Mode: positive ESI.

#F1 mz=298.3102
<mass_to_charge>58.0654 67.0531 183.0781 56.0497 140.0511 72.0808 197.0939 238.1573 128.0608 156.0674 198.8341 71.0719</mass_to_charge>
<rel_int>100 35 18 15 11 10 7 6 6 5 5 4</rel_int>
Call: Ion C19H40NO+, likely [M+H]+ of C19H39NO; structure open. (p = 0.79). RT = 439 s.
Ranked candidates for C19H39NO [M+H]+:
Tridemorph, CCCCCCCCCCCCCN1CC(C)OC(C)C1, p=0.12
something else, p=0.88
Fragment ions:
72.0808 C4H10N+
58.0654 C3H8N+
56.0497 C3H6N+

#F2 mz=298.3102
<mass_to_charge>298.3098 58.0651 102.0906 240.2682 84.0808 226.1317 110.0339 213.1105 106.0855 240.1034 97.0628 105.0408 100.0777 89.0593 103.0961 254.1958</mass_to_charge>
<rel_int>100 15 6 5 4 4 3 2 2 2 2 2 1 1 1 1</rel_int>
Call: Ion C19H40NO+, likely [M+H]+ of C19H39NO; structure open. (p = 0.81). RT = 439 s.
Fragment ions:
298.3098 precursor
240.2682 C16H34N+ (loss of C3H6O)
102.0906 C5H12NO+
84.0808 C5H10N+
58.0651 C3H8N+

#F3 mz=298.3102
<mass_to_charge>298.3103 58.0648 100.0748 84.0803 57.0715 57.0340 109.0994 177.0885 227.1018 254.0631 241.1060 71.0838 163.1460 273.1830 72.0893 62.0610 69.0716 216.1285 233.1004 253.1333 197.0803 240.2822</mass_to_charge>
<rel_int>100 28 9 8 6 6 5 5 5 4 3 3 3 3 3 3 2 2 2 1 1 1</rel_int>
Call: Ion C19H40NO+, likely [M+H]+ of C19H39NO; structure open. (p = 0.79). RT = 434 s.
Fragment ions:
298.3103 precursor
100.0748 C5H10NO+
84.0803 C5H10N+
58.0648 C3H8N+
57.0340 C3H5O+

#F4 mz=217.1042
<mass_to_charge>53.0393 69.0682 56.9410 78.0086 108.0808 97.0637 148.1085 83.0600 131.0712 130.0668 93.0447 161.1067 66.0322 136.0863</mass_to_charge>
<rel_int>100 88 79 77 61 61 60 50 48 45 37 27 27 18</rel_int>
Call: Low-mass fragments fit 136.0863 C7H10N3+, 108.0808 C7H10N+, 93.0447 C5H5N2+, 83.0600 C4H7N2+, 53.0393 C4H5+. RT = 437 s

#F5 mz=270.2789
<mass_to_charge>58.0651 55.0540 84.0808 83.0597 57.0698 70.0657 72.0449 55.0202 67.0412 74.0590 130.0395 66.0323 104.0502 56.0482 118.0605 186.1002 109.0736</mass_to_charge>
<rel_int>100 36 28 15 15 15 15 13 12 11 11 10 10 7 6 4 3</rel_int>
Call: Tentative composition C17H36NO+. (p = 0.81). RT = 437 s.
Ranked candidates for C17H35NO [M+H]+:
4-tridecylmorpholine, CCCCCCCCCCCCCN1CCOCC1, p=0.14
something else, p=0.86
Fragment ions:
84.0808 C5H10N+
72.0449 C3H6NO+
70.0657 C4H8N+
58.0651 C3H8N+
57.0698 C4H9+
55.0540 C4H7+

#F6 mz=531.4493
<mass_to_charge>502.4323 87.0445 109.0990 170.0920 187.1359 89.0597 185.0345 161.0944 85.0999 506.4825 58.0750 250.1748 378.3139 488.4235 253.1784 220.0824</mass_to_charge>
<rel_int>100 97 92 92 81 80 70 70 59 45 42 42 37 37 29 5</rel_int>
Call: Low-mass fragments fit 170.0920 C7H12N3O2+, 89.0597 C4H9O2+, 87.0445 C4H7O2+. Possible markers: 89.0597 (polyethylene glycol unit). RT = 434 s

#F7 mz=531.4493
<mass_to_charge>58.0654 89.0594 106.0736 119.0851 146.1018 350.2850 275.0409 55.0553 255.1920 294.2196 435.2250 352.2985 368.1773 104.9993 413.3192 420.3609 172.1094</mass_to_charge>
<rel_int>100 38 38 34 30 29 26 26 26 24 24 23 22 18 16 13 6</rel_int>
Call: Low-mass fragments fit 119.0851 C9H11+, 89.0594 C4H9O2+, 58.0654 C3H8N+. Possible markers: 89.0594 (polyethylene glycol unit). RT = 435 s

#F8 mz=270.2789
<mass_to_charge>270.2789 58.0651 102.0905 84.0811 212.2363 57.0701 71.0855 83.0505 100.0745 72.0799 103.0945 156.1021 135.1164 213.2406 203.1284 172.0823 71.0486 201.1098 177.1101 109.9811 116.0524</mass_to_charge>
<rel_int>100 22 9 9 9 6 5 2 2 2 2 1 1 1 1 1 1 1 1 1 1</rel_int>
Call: Ion C17H36NO+, likely [M]+ of C17H36NO; structure open. (p = 0.87). RT = 437 s.
Ranked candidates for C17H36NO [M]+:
dodecyl-[(E)-3-hydroxyprop-1-enyl]-dimethylazanium, CCCCCCCCCCCC[N+](C)(C)C=CCO, p=0.27
dodecyl-dimethyl-(oxiran-2-ylmethyl)azanium, CCCCCCCCCCCC[N+](C)(C)CC1CO1, p=0.10
dodecyl-dimethyl-(2-oxopropyl)azanium, CCCCCCCCCCCC[N+](C)(C)CC(C)=O, p=0.04
something else, p=0.59
Fragment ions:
270.2789 precursor
212.2363 C14H30N+ (loss of C3H6O)
135.1164 C10H15+
102.0905 C5H12NO+
84.0811 C5H10N+
72.0799 C4H10N+
71.0855 C5H11+
58.0651 C3H8N+
57.0701 C4H9+

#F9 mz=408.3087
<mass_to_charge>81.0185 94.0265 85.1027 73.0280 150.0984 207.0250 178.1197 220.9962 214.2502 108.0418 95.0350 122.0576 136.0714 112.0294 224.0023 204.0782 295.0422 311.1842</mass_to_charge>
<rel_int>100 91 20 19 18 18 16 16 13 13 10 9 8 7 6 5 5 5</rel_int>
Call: Low-mass fragments fit 95.0350 C3H3N4+, 73.0280 C3H5O2+. Tentative formulas, best first: C24H42NO4+ (score 0.10, explains 50%). RT = 440 s

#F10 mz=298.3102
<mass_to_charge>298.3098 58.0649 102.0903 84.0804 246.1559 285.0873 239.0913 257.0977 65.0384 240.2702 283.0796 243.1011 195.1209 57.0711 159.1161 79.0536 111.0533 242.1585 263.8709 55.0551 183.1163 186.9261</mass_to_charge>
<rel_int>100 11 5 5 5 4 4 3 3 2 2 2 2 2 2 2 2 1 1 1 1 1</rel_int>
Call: Ion C19H40NO+, likely [M+H]+ of C19H39NO; structure open. RT = 436 s

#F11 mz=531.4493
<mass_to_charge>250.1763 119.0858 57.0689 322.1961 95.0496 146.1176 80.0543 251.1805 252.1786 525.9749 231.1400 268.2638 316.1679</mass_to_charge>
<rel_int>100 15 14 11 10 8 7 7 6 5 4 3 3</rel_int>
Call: Low-mass fragments fit 146.1176 C7H16NO2+, 119.0858 C9H11+, 95.0496 C6H7O+. RT = 435 s

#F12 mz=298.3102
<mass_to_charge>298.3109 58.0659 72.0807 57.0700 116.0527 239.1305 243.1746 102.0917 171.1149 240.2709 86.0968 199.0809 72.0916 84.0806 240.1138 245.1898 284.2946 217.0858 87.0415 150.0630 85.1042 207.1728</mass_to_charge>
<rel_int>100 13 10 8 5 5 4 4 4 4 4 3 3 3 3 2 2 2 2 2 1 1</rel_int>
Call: Ion C19H40NO+, likely [M+H]+ of C19H39NO; structure open. (p = 0.89). RT = 431 s.
Fragment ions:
298.3109 precursor
284.2946 C18H38NO+ (loss of CH2)
102.0917 C5H12NO+
86.0968 C5H12N+
84.0806 C5H10N+
72.0807 C4H10N+
58.0659 C3H8N+
57.0700 C4H9+

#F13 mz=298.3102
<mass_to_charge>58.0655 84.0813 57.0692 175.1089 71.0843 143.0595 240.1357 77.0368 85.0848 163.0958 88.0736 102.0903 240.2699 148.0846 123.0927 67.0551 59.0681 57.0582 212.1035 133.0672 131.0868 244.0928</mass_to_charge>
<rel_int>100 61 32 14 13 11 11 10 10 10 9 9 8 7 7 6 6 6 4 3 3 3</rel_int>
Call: Ion C19H40NO+, likely [M+H]+ of C19H39NO; structure open. This scan alone may not settle the call. (p = 0.73). RT = 438 s.
Fragment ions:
102.0903 C5H12NO+
84.0813 C5H10N+
67.0551 C5H7+
58.0655 C3H8N+
57.0692 C4H9+

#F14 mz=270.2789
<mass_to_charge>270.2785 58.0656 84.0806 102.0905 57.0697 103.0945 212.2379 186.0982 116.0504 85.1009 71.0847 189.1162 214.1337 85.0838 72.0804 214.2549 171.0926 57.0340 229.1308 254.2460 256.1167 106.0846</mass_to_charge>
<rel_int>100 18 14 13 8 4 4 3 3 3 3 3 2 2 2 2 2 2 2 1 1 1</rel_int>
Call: Ion C17H36NO+, likely [M]+ of C17H36NO; structure open. (p = 0.86). RT = 439 s.
Ranked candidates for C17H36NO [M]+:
dodecyl-[(E)-3-hydroxyprop-1-enyl]-dimethylazanium, CCCCCCCCCCCC[N+](C)(C)C=CCO, p=0.27
dodecyl-dimethyl-(oxiran-2-ylmethyl)azanium, CCCCCCCCCCCC[N+](C)(C)CC1CO1, p=0.10
dodecyl-dimethyl-(2-oxopropyl)azanium, CCCCCCCCCCCC[N+](C)(C)CC(C)=O, p=0.04
something else, p=0.59
Fragment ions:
270.2785 precursor
212.2379 C14H30N+ (loss of C3H6O)
102.0905 C5H12NO+
85.1009 C6H13+
84.0806 C5H10N+
72.0804 C4H10N+
71.0847 C5H11+
58.0656 C3H8N+
57.0697 C4H9+
57.0340 C3H5O+

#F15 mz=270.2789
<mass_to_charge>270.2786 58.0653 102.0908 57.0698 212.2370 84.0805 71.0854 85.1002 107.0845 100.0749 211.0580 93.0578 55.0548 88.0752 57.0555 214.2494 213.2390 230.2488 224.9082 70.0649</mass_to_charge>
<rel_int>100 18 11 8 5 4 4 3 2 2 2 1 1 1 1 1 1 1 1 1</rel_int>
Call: Ion C17H36NO+, likely [M]+ of C17H36NO; structure open. (p = 0.87). RT = 438 s.
Ranked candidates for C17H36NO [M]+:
dodecyl-[(E)-3-hydroxyprop-1-enyl]-dimethylazanium, CCCCCCCCCCCC[N+](C)(C)C=CCO, p=0.27
dodecyl-dimethyl-(oxiran-2-ylmethyl)azanium, CCCCCCCCCCCC[N+](C)(C)CC1CO1, p=0.10
dodecyl-dimethyl-(2-oxopropyl)azanium, CCCCCCCCCCCC[N+](C)(C)CC(C)=O, p=0.04
something else, p=0.59
Fragment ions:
270.2786 precursor
230.2488 C14H32NO+ (loss of C3H4)
212.2370 C14H30N+ (loss of C3H6O)
107.0845 C8H11+
102.0908 C5H12NO+
100.0749 C5H10NO+
88.0752 C4H10NO+
85.1002 C6H13+
84.0805 C5H10N+
71.0854 C5H11+
58.0653 C3H8N+
57.0698 C4H9+
55.0548 C4H7+

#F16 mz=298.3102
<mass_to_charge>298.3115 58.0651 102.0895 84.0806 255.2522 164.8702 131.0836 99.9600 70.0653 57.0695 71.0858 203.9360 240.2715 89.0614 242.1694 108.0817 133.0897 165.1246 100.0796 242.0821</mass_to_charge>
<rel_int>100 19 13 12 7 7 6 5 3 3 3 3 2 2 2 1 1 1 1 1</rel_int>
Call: Composition C19H40NO+; not identified further. This scan alone may not settle the call. RT = 435 s

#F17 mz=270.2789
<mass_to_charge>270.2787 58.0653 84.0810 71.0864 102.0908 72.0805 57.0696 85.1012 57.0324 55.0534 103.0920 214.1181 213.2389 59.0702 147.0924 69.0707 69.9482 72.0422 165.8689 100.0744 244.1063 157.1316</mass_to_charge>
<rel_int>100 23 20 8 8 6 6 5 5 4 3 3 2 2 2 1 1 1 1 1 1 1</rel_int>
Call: Ion C17H36NO+, likely [M]+ of C17H36NO; structure open. (p = 0.86). RT = 431 s.
Ranked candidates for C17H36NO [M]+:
dodecyl-[(E)-3-hydroxyprop-1-enyl]-dimethylazanium, CCCCCCCCCCCC[N+](C)(C)C=CCO, p=0.27
dodecyl-dimethyl-(oxiran-2-ylmethyl)azanium, CCCCCCCCCCCC[N+](C)(C)CC1CO1, p=0.10
dodecyl-dimethyl-(2-oxopropyl)azanium, CCCCCCCCCCCC[N+](C)(C)CC(C)=O, p=0.04
something else, p=0.59
Fragment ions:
270.2787 precursor
102.0908 C5H12NO+
85.1012 C6H13+
84.0810 C5H10N+
72.0805 C4H10N+
71.0864 C5H11+
69.0707 C5H9+
58.0653 C3H8N+
57.0696 C4H9+
55.0534 C4H7+

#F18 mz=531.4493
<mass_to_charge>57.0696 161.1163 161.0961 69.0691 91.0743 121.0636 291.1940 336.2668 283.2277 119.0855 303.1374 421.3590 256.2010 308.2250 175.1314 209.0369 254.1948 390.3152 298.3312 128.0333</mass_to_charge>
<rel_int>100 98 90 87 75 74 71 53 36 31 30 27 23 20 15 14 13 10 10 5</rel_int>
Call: Low-mass fragments fit 119.0855 C9H11+, 69.0691 C5H9+, 57.0696 C4H9+. Tentative formulas, best first: C33H59N2O3+ (score 0.09, explains 55%). RT = 433 s

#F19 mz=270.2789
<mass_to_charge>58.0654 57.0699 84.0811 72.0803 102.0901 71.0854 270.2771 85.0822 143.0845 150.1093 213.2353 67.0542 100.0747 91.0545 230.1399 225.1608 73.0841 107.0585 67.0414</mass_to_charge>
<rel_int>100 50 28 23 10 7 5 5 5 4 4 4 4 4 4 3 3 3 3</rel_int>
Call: Ion C17H36NO+, likely [M]+ of C17H36NO; structure open. (p = 0.86). RT = 431 s.
Ranked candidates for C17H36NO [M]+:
dodecyl-[(E)-3-hydroxyprop-1-enyl]-dimethylazanium, CCCCCCCCCCCC[N+](C)(C)C=CCO, p=0.27
dodecyl-dimethyl-(oxiran-2-ylmethyl)azanium, CCCCCCCCCCCC[N+](C)(C)CC1CO1, p=0.10
dodecyl-dimethyl-(2-oxopropyl)azanium, CCCCCCCCCCCC[N+](C)(C)CC(C)=O, p=0.04
something else, p=0.59
Fragment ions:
270.2771 precursor
84.0811 C5H10N+
72.0803 C4H10N+
71.0854 C5H11+
67.0542 C5H7+
58.0654 C3H8N+
57.0699 C4H9+

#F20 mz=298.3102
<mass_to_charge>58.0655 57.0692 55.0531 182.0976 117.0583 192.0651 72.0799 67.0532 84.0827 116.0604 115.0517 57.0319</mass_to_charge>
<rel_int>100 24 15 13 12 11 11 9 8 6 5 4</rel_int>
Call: Composition C19H40NO+; not identified further. This scan alone may not settle the call. (p = 0.97). RT = 432 s.
Ranked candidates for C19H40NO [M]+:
dimethyl-(oxiran-2-ylmethyl)-tetradecylazanium, CCCCCCCCCCCCCC[N+](C)(C)CC1CO1, p=0.12
something else, p=0.88
Fragment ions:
72.0799 C4H10N+
58.0655 C3H8N+
57.0692 C4H9+

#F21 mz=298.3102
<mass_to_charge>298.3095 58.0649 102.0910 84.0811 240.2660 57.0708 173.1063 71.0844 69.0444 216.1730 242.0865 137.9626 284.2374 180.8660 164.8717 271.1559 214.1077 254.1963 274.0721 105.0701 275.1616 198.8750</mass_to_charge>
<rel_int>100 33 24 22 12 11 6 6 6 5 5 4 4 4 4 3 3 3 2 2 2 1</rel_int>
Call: Composition C19H40NO+; not identified further. This scan alone may not settle the call. (p = 0.97). RT = 432 s.
Ranked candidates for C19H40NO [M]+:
dimethyl-(oxiran-2-ylmethyl)-tetradecylazanium, CCCCCCCCCCCCCC[N+](C)(C)CC1CO1, p=0.12
something else, p=0.88
Fragment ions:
298.3095 precursor
102.0910 C5H12NO+
84.0811 C5H10N+
58.0649 C3H8N+
57.0708 C4H9+

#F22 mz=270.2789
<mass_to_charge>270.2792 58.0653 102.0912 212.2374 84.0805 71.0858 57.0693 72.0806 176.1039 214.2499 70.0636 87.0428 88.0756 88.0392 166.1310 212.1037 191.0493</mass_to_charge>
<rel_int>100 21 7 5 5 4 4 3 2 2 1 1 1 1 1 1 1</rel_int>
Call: Ion C17H36NO+, likely [M]+ of C17H36NO; structure open. (p = 0.87). RT = 435 s.
Ranked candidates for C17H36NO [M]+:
dodecyl-[(E)-3-hydroxyprop-1-enyl]-dimethylazanium, CCCCCCCCCCCC[N+](C)(C)C=CCO, p=0.27
dodecyl-dimethyl-(oxiran-2-ylmethyl)azanium, CCCCCCCCCCCC[N+](C)(C)CC1CO1, p=0.10
dodecyl-dimethyl-(2-oxopropyl)azanium, CCCCCCCCCCCC[N+](C)(C)CC(C)=O, p=0.04
something else, p=0.59
Fragment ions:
270.2792 precursor
212.2374 C14H30N+ (loss of C3H6O)
102.0912 C5H12NO+
88.0756 C4H10NO+
84.0805 C5H10N+
72.0806 C4H10N+
71.0858 C5H11+
58.0653 C3H8N+
57.0693 C4H9+

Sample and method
Instrument: 6545 Q-TOF LC/MS
Study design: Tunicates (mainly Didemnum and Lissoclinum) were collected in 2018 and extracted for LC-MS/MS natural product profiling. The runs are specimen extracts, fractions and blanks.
Sample: method: Agilent 6545 Q-TOF LC/MS; run type: blank
Title: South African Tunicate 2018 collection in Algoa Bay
